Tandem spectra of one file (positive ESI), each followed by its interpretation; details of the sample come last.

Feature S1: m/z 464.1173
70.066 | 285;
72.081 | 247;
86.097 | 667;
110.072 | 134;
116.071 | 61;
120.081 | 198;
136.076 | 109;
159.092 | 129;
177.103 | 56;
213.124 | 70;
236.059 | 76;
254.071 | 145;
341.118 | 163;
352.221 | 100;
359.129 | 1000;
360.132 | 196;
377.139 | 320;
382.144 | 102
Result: Low-mass fragments fit 159.092 C10H11N2+, 136.076 C8H10NO+, 120.081 C8H10N+, 116.071 C5H10NO2+, 110.072 C5H8N3+, 86.097 C5H12N+, 72.081 C4H10N+, 70.066 C4H8N+. Commonly read as 120.081 (phenylalanine immonium), 86.097 (leucine or isoleucine immonium), 70.066 (proline immonium), though other structures fit. No formula scored well. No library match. Retention time: 2.7 min.

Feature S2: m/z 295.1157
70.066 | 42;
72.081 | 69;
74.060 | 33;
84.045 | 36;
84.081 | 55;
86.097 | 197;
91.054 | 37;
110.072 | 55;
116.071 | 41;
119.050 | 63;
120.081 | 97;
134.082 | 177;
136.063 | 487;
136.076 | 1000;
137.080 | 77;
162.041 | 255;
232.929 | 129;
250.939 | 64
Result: Low-mass fragments fit 162.041 C6H4N5O+, 136.076 C8H10NO+, 136.063 C5H6N5+, 134.082 C5H12NO3+, 120.081 C8H10N+, 110.072 C5H8N3+, 86.097 C5H12N+, 84.081 C5H10N+, 72.081 C4H10N+. Commonly read as 136.076 (tyrosine immonium), 136.063 (protonated adenine), 86.097 (leucine or isoleucine immonium), though other structures fit. Candidate ion formulas, none certain: C11H15N6O4+ (88% of fragment height). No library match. Retention time: 1.7 min.

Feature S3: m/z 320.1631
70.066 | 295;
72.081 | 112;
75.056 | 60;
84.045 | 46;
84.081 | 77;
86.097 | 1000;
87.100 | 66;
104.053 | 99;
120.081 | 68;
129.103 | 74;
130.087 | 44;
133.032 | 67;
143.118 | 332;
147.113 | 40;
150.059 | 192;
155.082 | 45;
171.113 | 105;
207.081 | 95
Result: Ion formula probably C16H22N3O4+. (p = 0.72). Retention time: 1.8 min.
Structure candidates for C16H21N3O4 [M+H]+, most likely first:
Pro-Gly-Phe, O=C(CNC(=O)C1CCCN1)NC(Cc1ccccc1)C(=O)O, p=0.13
Phe-Pro-Gly, NC(Cc1ccccc1)C(=O)N1CCCC1C(=O)NCC(=O)O, p=0.08
Gly-Pro-Phe, NCC(=O)N1CCCC1C(=O)NC(Cc1ccccc1)C(=O)O, p=0.06
something else, p=0.73
Peak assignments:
207.081: C15H11O+
171.113: C8H15N2O2+
155.082: C7H11N2O2+
147.113: C6H15N2O2+
143.118: C7H15N2O+
130.087: C6H12NO2+
129.103: C6H13N2O+
120.081: C8H10N+
86.097: C5H12N+
84.081: C5H10N+
84.045: C4H6NO+
75.056: C2H7N2O+
72.081: C4H10N+
70.066: C4H8N+

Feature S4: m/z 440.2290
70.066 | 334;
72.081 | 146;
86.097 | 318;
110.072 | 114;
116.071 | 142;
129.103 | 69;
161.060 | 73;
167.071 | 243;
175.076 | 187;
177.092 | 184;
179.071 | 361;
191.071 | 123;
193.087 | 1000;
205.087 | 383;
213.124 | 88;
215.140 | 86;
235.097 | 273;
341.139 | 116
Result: Low-mass fragments fit 129.103 C6H13N2O+, 116.071 C5H10NO2+, 110.072 C5H8N3+, 86.097 C5H12N+, 72.081 C4H10N+, 70.066 C4H8N+. Commonly read as 86.097 (leucine or isoleucine immonium), 70.066 (proline immonium), though other structures fit. No formula scored well. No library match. Retention time: 2.0 min.

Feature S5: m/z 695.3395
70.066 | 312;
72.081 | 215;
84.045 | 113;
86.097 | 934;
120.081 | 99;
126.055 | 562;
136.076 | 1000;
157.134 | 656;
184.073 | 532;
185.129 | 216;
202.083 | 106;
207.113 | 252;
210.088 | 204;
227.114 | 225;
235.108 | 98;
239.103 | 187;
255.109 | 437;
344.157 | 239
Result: Low-mass fragments fit 157.134 C8H17N2O+, 136.076 C8H10NO+, 126.055 C6H8NO2+, 120.081 C8H10N+, 86.097 C5H12N+, 84.045 C4H6NO+, 72.081 C4H10N+, 70.066 C4H8N+. Commonly read as 136.076 (tyrosine immonium), 70.066 (proline immonium), though other structures fit. No formula scored well. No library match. Retention time: 1.8 min.

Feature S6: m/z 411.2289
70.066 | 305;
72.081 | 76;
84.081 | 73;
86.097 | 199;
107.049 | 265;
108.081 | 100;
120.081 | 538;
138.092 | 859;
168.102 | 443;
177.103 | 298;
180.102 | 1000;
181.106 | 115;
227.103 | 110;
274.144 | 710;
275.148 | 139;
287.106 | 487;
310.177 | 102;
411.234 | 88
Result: Candidate ion formulas, none certain: C24H31N2O4+ (80% of fragment height). The first would be C24H30N2O4 as [M+H]+. Under C24H31N2O4+: fragment formulas: 274.144 C16H20NO3+, 227.103 C10H15N2O4+, 180.102 C10H14NO2+, 177.103 C10H13N2O+, 168.102 C9H14NO2+, 138.092 C8H12NO+, 120.081 C8H10N+, 108.081 C7H10N+, 107.049 C7H7O+, 86.097 C5H12N+, 84.081 C5H10N+, 72.081 C4H10N+, 70.066 C4H8N+. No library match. Retention time: 2.6 min.

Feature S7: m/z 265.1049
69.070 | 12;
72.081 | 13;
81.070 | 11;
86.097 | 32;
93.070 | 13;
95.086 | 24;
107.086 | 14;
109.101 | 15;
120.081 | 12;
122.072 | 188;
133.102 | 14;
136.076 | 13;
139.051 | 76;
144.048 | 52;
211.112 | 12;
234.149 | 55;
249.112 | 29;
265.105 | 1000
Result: Low-mass fragments fit 136.076 C8H10NO+, 133.102 C10H13+, 122.072 C6H8N3+, 120.081 C8H10N+, 109.101 C8H13+, 107.086 C8H11+, 95.086 C7H11+, 93.070 C7H9+, 86.097 C5H12N+, 81.070 C6H9+, 72.081 C4H10N+, 69.070 C5H9+. Commonly read as 86.097 (leucine or isoleucine immonium), though other structures fit. Candidate ion formulas, none certain: C10H13N6O3+ (70% of fragment height). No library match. Retention time: 2.6 min.

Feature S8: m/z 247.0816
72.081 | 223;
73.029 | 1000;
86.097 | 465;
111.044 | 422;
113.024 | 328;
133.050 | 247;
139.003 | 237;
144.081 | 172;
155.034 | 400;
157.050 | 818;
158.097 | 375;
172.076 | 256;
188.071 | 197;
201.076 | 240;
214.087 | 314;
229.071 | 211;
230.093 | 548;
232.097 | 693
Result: Precursor loses H2O to 229.071, CH2O2 to 201.076. Low-mass fragments fit 155.034 C7H7O4+, 133.050 C5H9O4+, 113.024 C5H5O3+, 111.044 C6H7O2+, 73.029 C3H5O2+, 72.081 C4H10N+. No formula scored well. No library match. Retention time: 1.4 min.

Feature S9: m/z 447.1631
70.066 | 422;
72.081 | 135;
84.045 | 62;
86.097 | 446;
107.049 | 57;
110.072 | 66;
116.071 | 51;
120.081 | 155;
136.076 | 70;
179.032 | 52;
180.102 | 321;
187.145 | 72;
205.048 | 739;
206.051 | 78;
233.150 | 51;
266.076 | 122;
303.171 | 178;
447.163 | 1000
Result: Low-mass fragments fit 136.076 C8H10NO+, 120.081 C8H10N+, 116.071 C5H10NO2+, 110.072 C5H8N3+, 107.049 C7H7O+, 86.097 C5H12N+, 84.045 C4H6NO+, 72.081 C4H10N+, 70.066 C4H8N+. Commonly read as 120.081 (phenylalanine immonium), 86.097 (leucine or isoleucine immonium), 70.066 (proline immonium), though other structures fit. Candidate ion formulas, none certain: C19H23N6O7+ (90% of fragment height). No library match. Retention time: 2.4 min.

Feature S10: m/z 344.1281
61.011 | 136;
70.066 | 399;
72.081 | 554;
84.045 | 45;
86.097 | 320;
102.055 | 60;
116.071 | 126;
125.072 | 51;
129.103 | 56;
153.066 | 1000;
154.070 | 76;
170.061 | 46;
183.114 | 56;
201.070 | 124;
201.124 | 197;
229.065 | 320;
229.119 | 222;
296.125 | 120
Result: Precursor loses CH4S to 296.125. Candidate ion formulas, none certain: C14H22N3O5S+ (97% of fragment height). The first would be C14H21N3O5S as [M+H]+. Under C14H22N3O5S+: main product ions: 296.125 C13H18N3O5+, 229.119 C10H17N2O4+, 229.065 C9H13N2O3S+, 201.124 C9H17N2O3+, 201.070 C8H13N2O2S+, 183.114 C9H15N2O2+, 153.066 C7H9N2O2+, 129.103 C6H13N2O+, 125.072 C6H9N2O+, 116.071 C5H10NO2+, 102.055 C4H8NO2+, 86.097 C5H12N+, 84.045 C4H6NO+, 72.081 C4H10N+, 70.066 C4H8N+, 61.011 C2H5S+. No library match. Retention time: 1.5 min.

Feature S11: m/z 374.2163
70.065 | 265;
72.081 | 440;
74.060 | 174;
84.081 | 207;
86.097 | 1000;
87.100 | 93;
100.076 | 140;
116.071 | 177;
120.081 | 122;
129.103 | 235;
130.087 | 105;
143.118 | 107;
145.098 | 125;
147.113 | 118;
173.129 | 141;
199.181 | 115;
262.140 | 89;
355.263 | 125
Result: Low-mass fragments fit 173.129 C8H17N2O2+, 147.113 C6H15N2O2+, 145.098 C6H13N2O2+, 143.118 C7H15N2O+, 130.087 C6H12NO2+, 129.103 C6H13N2O+, 120.081 C8H10N+, 116.071 C5H10NO2+, 100.076 C5H10NO+, 86.097 C5H12N+, 84.081 C5H10N+, 74.060 C3H8NO+, 72.081 C4H10N+, 70.065 C4H8N+. Commonly read as 86.097 (leucine or isoleucine immonium), 84.081 (lysine or pipecolate immonium), 70.065 (proline immonium), though other structures fit. No formula scored well. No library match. Retention time: 1.6 min.

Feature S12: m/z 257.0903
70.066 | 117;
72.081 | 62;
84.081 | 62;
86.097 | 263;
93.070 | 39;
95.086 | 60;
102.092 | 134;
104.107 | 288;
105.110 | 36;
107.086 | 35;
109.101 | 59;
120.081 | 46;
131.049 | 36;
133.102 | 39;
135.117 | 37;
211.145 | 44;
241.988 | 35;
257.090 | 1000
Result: The ion is C12H14N2NaO3+. Another ion of the same compound would help confirm this. Retention time: 2.4 min.

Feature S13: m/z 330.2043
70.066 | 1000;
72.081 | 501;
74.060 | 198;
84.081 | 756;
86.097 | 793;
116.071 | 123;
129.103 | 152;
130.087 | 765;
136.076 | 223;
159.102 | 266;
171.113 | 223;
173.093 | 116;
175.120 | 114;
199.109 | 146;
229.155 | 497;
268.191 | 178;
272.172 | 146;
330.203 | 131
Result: Likely formula C15H27N3O5 ([M+H]+, ion C15H28N3O5+). (p = 0.86). Retention time: 1.5 min.
Peak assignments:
330.203: precursor
229.155: C11H21N2O3+
199.109: C9H15N2O3+
173.093: C7H13N2O3+
171.113: C8H15N2O2+
159.102: C8H15O3+
136.076: C8H10NO+
130.087: C6H12NO2+
129.103: C6H13N2O+
116.071: C5H10NO2+
86.097: C5H12N+
84.081: C5H10N+
74.060: C3H8NO+
72.081: C4H10N+
70.066: C4H8N+

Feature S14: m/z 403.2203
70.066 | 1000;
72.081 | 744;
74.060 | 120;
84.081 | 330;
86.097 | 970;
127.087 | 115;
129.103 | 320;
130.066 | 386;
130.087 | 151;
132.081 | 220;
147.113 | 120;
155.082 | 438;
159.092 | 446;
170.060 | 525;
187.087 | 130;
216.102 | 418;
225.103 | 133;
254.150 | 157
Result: Likely formula C17H30N4O7 ([M+H]+, ion C17H31N4O7+). This scan alone may not settle the call. (p = 0.82). Retention time: 1.6 min.
Peak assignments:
254.150: C12H20N3O3+
225.103: C14H13N2O+
216.102: C13H14NO2+
187.087: C11H11N2O+
170.060: C11H8NO+
159.092: C10H11N2+
155.082: C7H11N2O2+
147.113: C6H15N2O2+
132.081: C9H10N+
130.087: C6H12NO2+
130.066: C9H8N+
129.103: C6H13N2O+
127.087: C6H11N2O+
86.097: C5H12N+
84.081: C5H10N+
74.060: C3H8NO+
72.081: C4H10N+
70.066: C4H8N+

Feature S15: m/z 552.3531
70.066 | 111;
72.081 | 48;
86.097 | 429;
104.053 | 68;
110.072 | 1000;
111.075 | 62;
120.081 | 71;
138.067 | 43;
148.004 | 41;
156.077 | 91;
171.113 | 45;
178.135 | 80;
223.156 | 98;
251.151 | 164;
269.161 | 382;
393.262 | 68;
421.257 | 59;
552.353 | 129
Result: Ion formula probably C26H46N7O6+. (p = 0.69). Retention time: 2.5 min.
Peak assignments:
552.353: precursor
421.257: C20H33N6O4+
393.262: C19H33N6O3+
269.161: C12H21N4O3+
251.151: C12H19N4O2+
223.156: C11H19N4O+
178.135: C10H16N3+
171.113: C8H15N2O2+
156.077: C6H10N3O2+
138.067: C6H8N3O+
120.081: C8H10N+
110.072: C5H8N3+
86.097: C5H12N+
72.081: C4H10N+
70.066: C4H8N+

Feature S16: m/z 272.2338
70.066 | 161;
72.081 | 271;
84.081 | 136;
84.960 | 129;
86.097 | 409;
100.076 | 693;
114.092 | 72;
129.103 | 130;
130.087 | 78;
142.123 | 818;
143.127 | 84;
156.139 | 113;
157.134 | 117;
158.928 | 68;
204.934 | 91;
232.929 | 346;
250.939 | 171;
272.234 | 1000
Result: Likely formula C14H29N3O2 ([M+H]+, ion C14H30N3O2+). (p = 0.74). Retention time: 1.4 min.
Peak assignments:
272.234: precursor
157.134: C8H17N2O+
156.139: C9H18NO+
142.123: C8H16NO+
130.087: C6H12NO2+
129.103: C6H13N2O+
114.092: C6H12NO+
100.076: C5H10NO+
86.097: C5H12N+
84.081: C5H10N+
72.081: C4H10N+
70.066: C4H8N+

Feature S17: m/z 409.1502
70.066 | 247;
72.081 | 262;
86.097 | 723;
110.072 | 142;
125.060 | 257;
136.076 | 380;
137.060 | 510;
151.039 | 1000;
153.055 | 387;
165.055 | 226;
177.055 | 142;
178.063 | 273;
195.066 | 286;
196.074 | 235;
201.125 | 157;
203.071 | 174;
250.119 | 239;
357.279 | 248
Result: Low-mass fragments fit 153.055 C8H9O3+, 137.060 C8H9O2+, 136.076 C8H10NO+, 125.060 C7H9O2+, 110.072 C5H8N3+, 86.097 C5H12N+, 72.081 C4H10N+, 70.066 C4H8N+. Commonly read as 136.076 (tyrosine immonium), 86.097 (leucine or isoleucine immonium), 70.066 (proline immonium), though other structures fit. No formula scored well. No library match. Retention time: 1.9 min.

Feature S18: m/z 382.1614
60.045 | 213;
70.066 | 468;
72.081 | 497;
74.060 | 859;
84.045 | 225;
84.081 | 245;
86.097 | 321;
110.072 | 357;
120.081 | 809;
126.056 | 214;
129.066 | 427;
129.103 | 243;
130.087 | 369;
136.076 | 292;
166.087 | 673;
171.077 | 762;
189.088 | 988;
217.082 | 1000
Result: Tentatively Asp-Thr-Phe, CC(O)C(NC(=O)C(N)CC(=O)O)C(=O)NC(Cc1ccccc1)C(=O)O or a related isomer (C17H23N3O7, [M+H]+). (p = 0.52). Retention time: 1.6 min.
Structure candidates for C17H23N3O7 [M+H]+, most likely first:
Thr-Asp-Phe, CC(O)C(N)C(=O)NC(CC(=O)O)C(=O)NC(Cc1ccccc1)C(=O)O, p=0.11
Asp-Thr-Phe, CC(O)C(NC(=O)C(N)CC(=O)O)C(=O)NC(Cc1ccccc1)C(=O)O, p=0.07
Glu-Ser-Phe, NC(CCC(=O)O)C(=O)NC(CO)C(=O)NC(Cc1ccccc1)C(=O)O, p=0.03
something else, p=0.79
Peak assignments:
217.082: C8H13N2O5+
189.088: C7H13N2O4+
171.077: C7H11N2O3+
166.087: C9H12NO2+
136.076: C8H10NO+
130.087: C6H12NO2+
129.103: C6H13N2O+
129.066: C5H9N2O2+
126.056: C6H8NO2+
120.081: C8H10N+
110.072: C5H8N3+
86.097: C5H12N+
84.081: C5H10N+
84.045: C4H6NO+
74.060: C3H8NO+
72.081: C4H10N+
70.066: C4H8N+
60.045: C2H6NO+

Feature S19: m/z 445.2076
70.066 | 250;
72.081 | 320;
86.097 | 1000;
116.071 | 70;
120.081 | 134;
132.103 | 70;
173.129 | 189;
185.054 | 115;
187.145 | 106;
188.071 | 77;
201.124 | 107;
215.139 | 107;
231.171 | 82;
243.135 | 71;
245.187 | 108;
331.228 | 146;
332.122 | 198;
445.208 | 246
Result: Low-mass fragments fit 173.129 C8H17N2O2+, 132.103 C6H14NO2+, 120.081 C8H10N+, 116.071 C5H10NO2+, 86.097 C5H12N+, 72.081 C4H10N+, 70.066 C4H8N+. Commonly read as 86.097 (leucine or isoleucine immonium), 70.066 (proline immonium), though other structures fit. No formula scored well. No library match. Retention time: 2.5 min.

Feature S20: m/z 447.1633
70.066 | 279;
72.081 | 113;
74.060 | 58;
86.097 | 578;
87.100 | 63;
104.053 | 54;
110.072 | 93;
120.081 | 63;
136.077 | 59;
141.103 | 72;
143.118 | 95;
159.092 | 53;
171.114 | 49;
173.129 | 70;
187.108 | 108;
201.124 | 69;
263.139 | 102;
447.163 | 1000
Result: Candidate ion formulas, none certain: C19H23N6O7+ (92% of fragment height); C18H27N2O11+ (87% of fragment height). The first would be C19H22N6O7 as [M+H]+. Under C19H23N6O7+: fragments: 263.139 C14H19N2O3+, 201.124 C9H17N2O3+, 187.108 C8H15N2O3+, 173.129 C8H17N2O2+, 171.114 C8H15N2O2+, 159.092 C10H11N2+, 143.118 C7H15N2O+, 141.103 C7H13N2O+, 136.077 C8H10NO+, 120.081 C8H10N+, 110.072 C5H8N3+, 86.097 C5H12N+, 74.060 C3H8NO+, 72.081 C4H10N+, 70.066 C4H8N+. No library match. Retention time: 2.0 min.

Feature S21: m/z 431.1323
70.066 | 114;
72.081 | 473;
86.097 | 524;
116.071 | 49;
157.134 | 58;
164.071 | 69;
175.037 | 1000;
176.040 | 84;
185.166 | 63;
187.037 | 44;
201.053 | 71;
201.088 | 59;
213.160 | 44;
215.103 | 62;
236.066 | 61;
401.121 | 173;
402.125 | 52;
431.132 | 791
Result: Precursor loses CH2O to 401.121. Low-mass fragments fit 157.134 C8H17N2O+, 86.097 C5H12N+, 72.081 C4H10N+, 70.066 C4H8N+. Commonly read as 86.097 (leucine or isoleucine immonium), though other structures fit. No formula scored well. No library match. Retention time: 1.9 min.

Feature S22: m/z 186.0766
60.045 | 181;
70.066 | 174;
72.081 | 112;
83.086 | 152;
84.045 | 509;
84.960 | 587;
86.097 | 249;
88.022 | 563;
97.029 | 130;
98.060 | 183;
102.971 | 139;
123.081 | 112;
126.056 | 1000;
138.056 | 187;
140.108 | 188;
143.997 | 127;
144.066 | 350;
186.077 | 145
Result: The ion is C8H12NO4+. This scan alone may not settle the call. (p = 0.97). Retention time: 2.2 min.
Structure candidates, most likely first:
CC(=O)NC1C2OCC(O2)C(O)C1O as [M+H-H2O]+, p=0.07
N-Acetyl-D-Mannosamine, CC(=O)NC(C=O)C(O)C(O)C(O)CO as [M+H-2H2O]+, p=0.03
something else, p=0.90
Peak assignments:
186.077: precursor
144.066: C6H10NO3+ (C2H2O lost)
138.056: C7H8NO2+ (CH4O2 lost)
126.056: C6H8NO2+ (C2H4O2 lost)
98.060: C5H8NO+ (C3H4O3 lost)
97.029: C5H5O2+ (C3H7NO2 lost)
86.097: C5H12N+ (C3O4 lost)
84.045: C4H6NO+
83.086: C6H11+
72.081: C4H10N+
70.066: C4H8N+
60.045: C2H6NO+

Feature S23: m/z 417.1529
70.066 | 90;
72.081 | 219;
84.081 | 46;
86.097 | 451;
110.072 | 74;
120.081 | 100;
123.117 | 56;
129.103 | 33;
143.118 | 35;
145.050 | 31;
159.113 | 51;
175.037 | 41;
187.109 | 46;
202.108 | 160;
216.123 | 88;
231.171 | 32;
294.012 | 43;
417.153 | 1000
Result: Low-mass fragments fit 159.113 C7H15N2O2+, 145.050 C6H9O4+, 143.118 C7H15N2O+, 129.103 C6H13N2O+, 123.117 C9H15+, 120.081 C8H10N+, 110.072 C5H8N3+, 86.097 C5H12N+, 84.081 C5H10N+, 72.081 C4H10N+, 70.066 C4H8N+. Commonly read as 120.081 (phenylalanine immonium), 110.072 (histidine immonium), 86.097 (leucine or isoleucine immonium), though other structures fit. Candidate ion formulas, none certain: C18H21N6O6+ (86% of fragment height). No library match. Retention time: 2.2 min.

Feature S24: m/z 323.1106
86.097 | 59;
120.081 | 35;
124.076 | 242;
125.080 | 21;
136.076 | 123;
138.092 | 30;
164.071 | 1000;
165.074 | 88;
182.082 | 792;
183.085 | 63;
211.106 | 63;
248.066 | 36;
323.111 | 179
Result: Low-mass fragments fit 136.076 C8H10NO+, 124.076 C7H10NO+, 86.097 C5H12N+. No formula scored well. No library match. Retention time: 2.3 min.

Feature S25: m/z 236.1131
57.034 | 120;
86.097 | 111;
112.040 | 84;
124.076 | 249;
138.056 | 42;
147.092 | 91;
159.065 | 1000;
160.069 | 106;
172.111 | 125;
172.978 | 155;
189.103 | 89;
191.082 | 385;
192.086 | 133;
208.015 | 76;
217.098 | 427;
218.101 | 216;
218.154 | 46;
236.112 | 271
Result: Ion formula probably C9H18NO6+. Retention time: 2.4 min.

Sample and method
Species: Mus musculus
Acquired on: Q-Exactive
Material: feces
Study: assorted dataset
